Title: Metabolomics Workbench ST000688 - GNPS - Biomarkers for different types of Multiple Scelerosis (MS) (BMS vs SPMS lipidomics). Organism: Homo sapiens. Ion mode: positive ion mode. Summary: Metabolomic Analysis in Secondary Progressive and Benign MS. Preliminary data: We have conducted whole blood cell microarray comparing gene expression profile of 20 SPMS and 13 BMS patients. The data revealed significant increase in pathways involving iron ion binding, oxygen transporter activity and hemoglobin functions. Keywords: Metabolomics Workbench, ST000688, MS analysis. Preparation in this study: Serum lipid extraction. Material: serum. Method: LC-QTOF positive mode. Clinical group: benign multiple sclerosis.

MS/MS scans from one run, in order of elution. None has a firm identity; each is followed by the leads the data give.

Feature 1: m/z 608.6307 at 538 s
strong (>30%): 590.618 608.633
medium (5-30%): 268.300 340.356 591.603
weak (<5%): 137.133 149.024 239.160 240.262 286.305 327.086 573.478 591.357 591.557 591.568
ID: Losses from the precursor: NH3 to 591.603, H2O to 590.618.

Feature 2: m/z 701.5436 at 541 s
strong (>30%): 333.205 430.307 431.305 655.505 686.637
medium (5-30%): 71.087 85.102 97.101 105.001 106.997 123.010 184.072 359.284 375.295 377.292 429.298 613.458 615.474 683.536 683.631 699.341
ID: Losses from the precursor: H2O to 683.536, C2H6O to 655.505. By mass alone: 97.101 C7H13+.

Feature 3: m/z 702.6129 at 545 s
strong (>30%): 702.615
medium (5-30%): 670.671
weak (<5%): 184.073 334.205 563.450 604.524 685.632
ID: Tentative composition C43H85KNO3+. This ion alone may not settle the call.

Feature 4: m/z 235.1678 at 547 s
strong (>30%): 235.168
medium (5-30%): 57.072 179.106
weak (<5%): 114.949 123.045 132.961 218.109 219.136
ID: Losses from the precursor: C4H8 to 179.106.

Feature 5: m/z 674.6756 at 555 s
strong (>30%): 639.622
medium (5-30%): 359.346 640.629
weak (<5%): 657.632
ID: Reads as inorganic or metal-containing ion.

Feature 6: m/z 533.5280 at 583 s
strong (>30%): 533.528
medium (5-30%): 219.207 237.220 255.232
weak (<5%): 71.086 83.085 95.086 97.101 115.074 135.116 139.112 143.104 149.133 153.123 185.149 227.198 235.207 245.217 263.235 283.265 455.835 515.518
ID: Tentative composition C36H69O2+. Class: Fatty Acyls.
Chance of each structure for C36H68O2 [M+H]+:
[(Z)-icos-12-enyl] (Z)-hexadec-6-enoate, CCCCCCCC=CCCCCCCCCCCCOC(=O)CCCCC=CCCCCCCCCC: 0.30
other: 0.70
Assigned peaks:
533.528 C36H69O2+ (precursor)
515.518 C36H67O+
263.235 C18H31O+
255.232 C16H31O2+
237.220 C16H29O+
149.133 C11H17+
139.112 C9H15O+
135.116 C10H15+
115.074 C6H11O2+
97.101 C7H13+
95.086 C7H11+
83.085 C6H11+
71.086 C5H11+

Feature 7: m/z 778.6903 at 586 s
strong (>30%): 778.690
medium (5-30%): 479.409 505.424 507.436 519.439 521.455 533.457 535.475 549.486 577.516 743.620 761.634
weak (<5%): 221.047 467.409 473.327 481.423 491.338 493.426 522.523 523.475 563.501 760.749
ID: The ion is C48H92NO6+.
Assigned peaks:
778.690 C48H92NO6+ (precursor)
577.516 C37H69O4+
563.501 C36H67O4+
549.486 C35H65O4+
533.457 C34H61O4+
522.523 C34H68NO2+
521.455 C33H61O4+
519.439 C33H59O4+
505.424 C32H57O4+
493.426 C31H57O4+
481.423 C30H57O4+
479.409 C30H55O4+
467.409 C29H55O4+

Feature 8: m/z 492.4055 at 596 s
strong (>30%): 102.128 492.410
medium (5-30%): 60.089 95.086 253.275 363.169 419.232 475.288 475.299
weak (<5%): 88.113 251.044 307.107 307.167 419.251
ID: Ranked ion formulas (unconfirmed): C30H54NO4+ (score 0.31, explains 42%). By mass alone: 102.128 C6H16N+, 95.086 C7H11+.

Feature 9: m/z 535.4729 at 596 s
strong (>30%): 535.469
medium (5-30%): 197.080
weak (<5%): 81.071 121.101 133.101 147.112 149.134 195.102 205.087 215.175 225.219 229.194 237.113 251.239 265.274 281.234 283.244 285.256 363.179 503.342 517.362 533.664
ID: Ranked ion formulas (unconfirmed): C34H63O4+ (score 0.47, explains 51%). By mass alone: 147.112 C6H15N2O2+, 133.101 C10H13+, 121.101 C9H13+, 81.071 C6H9+.

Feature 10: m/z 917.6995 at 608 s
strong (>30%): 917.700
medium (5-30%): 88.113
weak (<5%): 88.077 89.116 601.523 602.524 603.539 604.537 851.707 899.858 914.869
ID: Tentative composition C57H98KO6+. This ion alone may not settle the call.

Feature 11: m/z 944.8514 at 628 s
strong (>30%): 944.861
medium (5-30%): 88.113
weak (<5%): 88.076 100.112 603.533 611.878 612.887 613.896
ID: Tentative composition C60H112NO6+. The selected precursor is its M+2 isotope peak.

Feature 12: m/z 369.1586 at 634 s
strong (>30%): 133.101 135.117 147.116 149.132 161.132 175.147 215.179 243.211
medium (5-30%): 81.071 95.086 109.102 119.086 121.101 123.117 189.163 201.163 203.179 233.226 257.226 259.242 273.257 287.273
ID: By mass alone: 161.132 C12H17+, 149.132 C11H17+, 147.116 C11H15+, 135.117 C10H15+, 133.101 C10H13+, 123.117 C9H15+, 121.101 C9H13+, 119.086 C9H11+, 109.102 C8H13+, 95.086 C7H11+.

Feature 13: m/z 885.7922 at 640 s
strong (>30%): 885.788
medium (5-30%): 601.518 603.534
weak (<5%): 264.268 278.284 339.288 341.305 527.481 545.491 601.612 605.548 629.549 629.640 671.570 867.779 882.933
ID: Tentative composition C57H105O6+.
Assigned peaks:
885.788 C57H105O6+ (precursor)
867.779 C57H103O5+
629.549 C41H73O4+
605.548 C39H73O4+
603.534 C39H71O4+
601.518 C39H69O4+
545.491 C36H65O3+
527.481 C36H63O2+
341.305 C21H41O3+
339.288 C21H39O3+

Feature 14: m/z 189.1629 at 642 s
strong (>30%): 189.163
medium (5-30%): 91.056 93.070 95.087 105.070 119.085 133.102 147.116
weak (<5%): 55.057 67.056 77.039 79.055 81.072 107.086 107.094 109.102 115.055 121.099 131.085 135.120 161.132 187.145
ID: The ion is C14H21+. This scan alone may not settle the call.
Assigned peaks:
189.163 C14H21+ (precursor)
161.132 C12H17+
147.116 C11H15+
133.102 C10H13+
131.085 C10H11+
119.085 C9H11+
107.086 C8H11+
105.070 C8H9+
93.070 C7H9+
77.039 C6H5+

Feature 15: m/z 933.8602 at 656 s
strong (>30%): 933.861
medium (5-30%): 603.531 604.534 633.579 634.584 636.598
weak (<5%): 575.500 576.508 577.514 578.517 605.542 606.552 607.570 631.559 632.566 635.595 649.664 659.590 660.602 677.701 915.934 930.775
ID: Tentative composition C58H113N2O6+. This ion alone may not settle the call.
Assigned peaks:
933.861 C58H113N2O6+ (precursor)
659.590 C38H79N2O6+
635.595 C41H79O4+
631.559 C36H75N2O6+
605.542 C34H73N2O6+
578.517 C36H68NO4+
